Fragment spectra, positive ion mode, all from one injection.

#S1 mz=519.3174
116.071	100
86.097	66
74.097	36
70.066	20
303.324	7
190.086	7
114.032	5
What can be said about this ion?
Low-mass fragments fit 116.071 C5H10NO2+, 86.097 C5H12N+, 70.066 C4H8N+. No confident formula. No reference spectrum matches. Observed at 8.5 min.

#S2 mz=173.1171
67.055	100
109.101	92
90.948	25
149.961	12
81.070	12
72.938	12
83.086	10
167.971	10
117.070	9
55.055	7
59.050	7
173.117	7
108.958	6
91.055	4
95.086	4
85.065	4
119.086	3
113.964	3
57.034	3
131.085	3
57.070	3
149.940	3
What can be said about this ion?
Best ion formula, uncertain: C9H17O3+. (p = 0.72). Observed at 8.5 min.
Fragment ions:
- 55.055: C4H7+
- 59.050: C3H7O+
- 67.055: C5H7+
- 81.070: C6H9+ loss of C3H8O3
- 83.086: C6H11+ loss of C3H6O3
- 91.055: C7H7+ loss of C2H10O3
- 95.086: C7H11+ loss of C2H6O3
- 109.101: C8H13+ loss of CH2O2 + H2O
- 173.117: C9H17O3+ (precursor)

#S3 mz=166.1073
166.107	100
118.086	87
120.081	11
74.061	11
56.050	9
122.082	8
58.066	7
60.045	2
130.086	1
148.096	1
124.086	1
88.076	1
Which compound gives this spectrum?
Tentatively 2-hydroxy-N,N-bis(2-hydroxyethyl)ethanamine oxide, [O-][N+](CCO)(CCO)CCO (C6H15NO4, [M+H]+). Likely class: Organonitrogen compounds. (p = 0.63). Observed at 8.6 min.
Ranked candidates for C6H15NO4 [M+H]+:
- 2-hydroxy-N,N-bis(2-hydroxyethyl)ethanamine oxide, [O-][N+](CCO)(CCO)CCO, p=0.63
- something else, p=0.37
Fragment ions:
- 56.050: C3H6N+
- 58.066: C3H8N+
- 74.061: C3H8NO+ loss of C3H8O3
- 118.086: C5H12NO2+ loss of CH4O2
- 122.082: C4H12NO3+ loss of C2H4O
- 166.107: C6H16NO4+ (precursor)

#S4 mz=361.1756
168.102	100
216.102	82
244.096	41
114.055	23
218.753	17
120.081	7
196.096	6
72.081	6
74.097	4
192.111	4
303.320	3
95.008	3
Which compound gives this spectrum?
Formula candidates: C19H25N2O5+ (score 0.88, explains 75%). The first would be C19H24N2O5 as [M+H]+. Under C19H25N2O5+: peaks explained: 244.096 C14H14NO3+, 216.102 C13H14NO2+, 168.102 C9H14NO2+, 120.081 C8H10N+, 114.055 C5H8NO2+, 72.081 C4H10N+. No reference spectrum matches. Observed at 8.6 min.

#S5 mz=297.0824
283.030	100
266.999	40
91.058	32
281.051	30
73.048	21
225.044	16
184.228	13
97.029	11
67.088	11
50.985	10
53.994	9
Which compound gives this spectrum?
Reads as iron adduct ion (FeC10H25O4S+). (p = 0.68). Observed at 8.8 min.

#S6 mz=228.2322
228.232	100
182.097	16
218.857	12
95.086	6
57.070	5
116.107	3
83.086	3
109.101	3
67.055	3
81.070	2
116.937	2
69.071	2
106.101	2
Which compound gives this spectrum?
C14H30NO+; most likely C14H29NO as [M+H]+. No structure assigned. Observed at 9.0 min.

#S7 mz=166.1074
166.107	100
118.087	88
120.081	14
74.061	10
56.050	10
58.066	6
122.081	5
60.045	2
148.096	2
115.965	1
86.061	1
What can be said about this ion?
Tentatively 2-hydroxy-N,N-bis(2-hydroxyethyl)ethanamine oxide, [O-][N+](CCO)(CCO)CCO (C6H15NO4, [M+H]+). Likely class: Organonitrogen compounds. (p = 0.63). Observed at 9.0 min.
Ranked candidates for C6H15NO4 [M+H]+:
- 2-hydroxy-N,N-bis(2-hydroxyethyl)ethanamine oxide, [O-][N+](CCO)(CCO)CCO, p=0.63
- something else, p=0.37
Fragment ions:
- 56.050: C3H6N+
- 58.066: C3H8N+
- 74.061: C3H8NO+ loss of C3H8O3
- 118.087: C5H12NO2+ loss of CH4O2
- 122.081: C4H12NO3+ loss of C2H4O
- 166.107: C6H16NO4+ (precursor)

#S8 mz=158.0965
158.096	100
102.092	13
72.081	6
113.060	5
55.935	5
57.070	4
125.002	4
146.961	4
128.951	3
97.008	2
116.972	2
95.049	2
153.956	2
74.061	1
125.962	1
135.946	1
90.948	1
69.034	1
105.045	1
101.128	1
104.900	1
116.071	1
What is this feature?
No confident formula. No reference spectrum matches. Observed at 9.1 min.

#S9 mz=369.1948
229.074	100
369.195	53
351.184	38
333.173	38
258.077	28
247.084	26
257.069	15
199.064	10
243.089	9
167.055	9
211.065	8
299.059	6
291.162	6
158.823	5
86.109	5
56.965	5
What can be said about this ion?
Likely metal adduct ion. (p = 0.60). Observed at 9.1 min.

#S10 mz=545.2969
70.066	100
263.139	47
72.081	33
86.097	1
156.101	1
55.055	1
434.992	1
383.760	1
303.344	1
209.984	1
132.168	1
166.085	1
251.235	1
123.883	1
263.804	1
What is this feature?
Best ion formula, uncertain: C28H41N4O7+. (p = 0.86). Observed at 9.1 min.
Fragment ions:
- 70.066: C4H8N+
- 72.081: C4H10N+
- 263.139: C14H19N2O3+

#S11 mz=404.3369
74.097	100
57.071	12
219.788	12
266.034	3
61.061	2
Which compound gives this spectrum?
Best ion formula, uncertain: C22H46NO5+. (p = 0.84). Observed at 9.2 min.
Fragment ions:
- 57.071: C4H9+
- 74.097: C4H12N+

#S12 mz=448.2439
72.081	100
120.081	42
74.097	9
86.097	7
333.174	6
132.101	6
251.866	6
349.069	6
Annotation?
Low-mass fragments fit 120.081 C8H10N+, 86.097 C5H12N+. No confident formula. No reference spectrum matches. Observed at 9.2 min.

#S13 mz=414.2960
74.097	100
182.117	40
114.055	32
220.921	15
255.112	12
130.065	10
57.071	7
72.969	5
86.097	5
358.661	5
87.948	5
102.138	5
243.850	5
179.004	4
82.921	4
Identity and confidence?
Formula candidates: C21H40N3O5+ (score 0.60, explains 53%). The first would be C21H39N3O5 as [M+H]+. Under C21H40N3O5+: peaks explained: 182.117 C10H16NO2+, 130.065 C9H8N+, 114.055 C5H8NO2+, 86.097 C5H12N+, 74.097 C4H12N+, 57.071 C4H9+. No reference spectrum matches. Observed at 9.3 min.

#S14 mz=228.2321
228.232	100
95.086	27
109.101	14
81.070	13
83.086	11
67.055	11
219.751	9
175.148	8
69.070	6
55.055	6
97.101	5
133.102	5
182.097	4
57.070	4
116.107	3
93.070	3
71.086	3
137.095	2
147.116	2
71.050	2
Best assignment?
C14H30NO+; most likely C14H29NO as [M+H]+. No structure assigned. (p = 0.82). Observed at 9.4 min.
Fragment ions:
- 55.055: C4H7+
- 57.070: C4H9+
- 67.055: C5H7+
- 69.070: C5H9+
- 71.050: C4H7O+
- 71.086: C5H11+
- 81.070: C6H9+
- 83.086: C6H11+
- 93.070: C7H9+
- 95.086: C7H11+
- 97.101: C7H13+
- 109.101: C8H13+
- 116.107: C6H14NO+
- 228.232: C14H30NO+ (precursor)

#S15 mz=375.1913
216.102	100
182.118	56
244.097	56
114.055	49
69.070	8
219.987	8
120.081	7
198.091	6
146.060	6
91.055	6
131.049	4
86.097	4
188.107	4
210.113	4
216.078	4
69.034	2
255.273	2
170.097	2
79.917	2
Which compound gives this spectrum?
C20H27N2O5+; most likely C20H26N2O5 as [M+H]+. No structure assigned. (p = 0.82). Observed at 9.4 min.
Fragment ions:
- 69.070: C5H9+
- 86.097: C5H12N+
- 91.055: C7H7+
- 114.055: C5H8NO2+
- 120.081: C8H10N+
- 131.049: C9H7O+
- 146.060: C9H8NO+
- 182.118: C10H16NO2+
- 198.091: C13H12NO+
- 216.102: C13H14NO2+
- 244.097: C14H14NO3+

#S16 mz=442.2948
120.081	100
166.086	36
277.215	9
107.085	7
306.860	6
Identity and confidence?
C27H40NO4+; most likely C27H39NO4 as [M+H]+. No structure assigned. Likely class: Carboxylic acids and derivatives. (p = 0.88). Observed at 9.5 min.
Fragment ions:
- 107.085: C8H11+
- 120.081: C8H10N+
- 166.086: C9H12NO2+

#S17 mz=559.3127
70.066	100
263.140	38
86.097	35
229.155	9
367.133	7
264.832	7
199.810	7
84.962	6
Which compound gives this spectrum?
Best ion formula, uncertain: C29H43N4O7+. (p = 0.67). Observed at 9.6 min.
Fragment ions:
- 70.066: C4H8N+
- 86.097: C5H12N+
- 229.155: C11H21N2O3+
- 263.140: C14H19N2O3+

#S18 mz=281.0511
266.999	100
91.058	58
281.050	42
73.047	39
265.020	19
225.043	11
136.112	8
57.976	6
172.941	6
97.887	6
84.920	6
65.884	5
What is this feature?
Likely siloxane background ion. (p = 0.95). Observed at 9.6 min.

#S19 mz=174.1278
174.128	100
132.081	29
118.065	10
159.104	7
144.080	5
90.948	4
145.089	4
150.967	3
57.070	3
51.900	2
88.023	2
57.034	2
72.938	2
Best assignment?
Likely 2,2,4-Trimethyl-1,2-dihydroquinoline, CC1=CC(C)(C)Nc2ccccc21 or a close isomer (C12H15N, [M+H]+). (p = 0.74). Observed at 9.6 min.
Ranked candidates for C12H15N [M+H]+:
- 2,2,4-Trimethyl-1,2-dihydroquinoline, CC1=CC(C)(C)Nc2ccccc21, p=0.40
- something else, p=0.60
Fragment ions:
- 57.070: C4H9+
- 118.065: C8H8N+ loss of C4H8
- 132.081: C9H10N+ loss of C3H6
- 144.080: C10H10N+ loss of C2H6
- 145.089: C10H11N+•
- 159.104: C11H13N+•
- 174.128: C12H16N+ (precursor)

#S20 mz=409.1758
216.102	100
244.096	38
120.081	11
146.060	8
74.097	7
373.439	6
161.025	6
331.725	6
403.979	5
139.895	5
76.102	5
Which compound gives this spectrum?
C23H25N2O5+; most likely C23H24N2O5 as [M+H]+. No structure assigned. (p = 0.74). Observed at 9.7 min.
Fragment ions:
- 74.097: C4H12N+
- 120.081: C8H10N+
- 146.060: C9H8NO+
- 216.102: C13H14NO2+
- 244.096: C14H14NO3+

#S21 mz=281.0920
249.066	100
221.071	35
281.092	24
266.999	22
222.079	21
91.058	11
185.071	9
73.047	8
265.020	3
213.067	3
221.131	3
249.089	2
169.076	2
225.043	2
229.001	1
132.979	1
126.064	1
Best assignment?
Likely methyl (E)-4-oxo-4-(9H-pyrido[3,4-b]indol-1-yl)but-2-enoate, COC(=O)C=CC(=O)c1nccc2c1[nH]c1ccccc12 (C16H12N2O3, [M+H]+). Likely class: Harmala alkaloids. (p = 0.71). Observed at 9.7 min.
Ranked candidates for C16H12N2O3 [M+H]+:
- methyl (E)-4-oxo-4-(9H-pyrido[3,4-b]indol-1-yl)but-2-enoate, COC(=O)C=CC(=O)c1nccc2c1[nH]c1ccccc12, p=0.71
- something else, p=0.29
Fragment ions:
- 185.071: C11H9N2O+ loss of C5H4O2
- 221.071: C14H9N2O+ (piece *C=CC(=O)c1nccc2c1[nH]c1ccccc12)
- 222.079: C14H10N2O+•
- 249.066: C15H9N2O2+ loss of CH4O
- 281.092: C16H13N2O3+ (precursor)

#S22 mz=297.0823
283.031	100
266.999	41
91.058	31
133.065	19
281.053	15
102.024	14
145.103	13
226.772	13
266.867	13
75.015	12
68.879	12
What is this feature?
Likely metal adduct ion. (p = 0.52). Observed at 9.8 min.

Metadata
Organism: Botrytis cinerea
Instrument: Q Exactive HF
Method: native metabolomics, Q Exactive HF
Treatment: monoculture
Project: 20220712- Native metabolomics
